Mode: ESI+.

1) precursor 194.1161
179.0954; 999 | 137.0823; 824 | 176.1083; 410 C11H14NO+ (loss of H2O) | 124.0874; 391 | 161.0822; 370 | 151.0980; 361 | 113.0839; 318 | 135.0811; 223 C9H11O+ (loss of C2H5NO) | 69.9938; 221 C2NO2+ (loss of C9H16) | 110.0730; 203 | 155.0950; 174 | 83.0619; 156 | 134.0732; 153 | 178.1113; 150 | 175.0999; 134 | 93.0461; 75 | 149.0845; 72 | 95.0617; 71
Interpretation: Ion C11H16NO2+, likely [M+H]+ of C11H15NO2; structure open. Estimated probability 0.83. Observed at 12.3 min.

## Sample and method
Species named by the depositors: Law enforcement seizures, Powder
Extract: methanol
Material: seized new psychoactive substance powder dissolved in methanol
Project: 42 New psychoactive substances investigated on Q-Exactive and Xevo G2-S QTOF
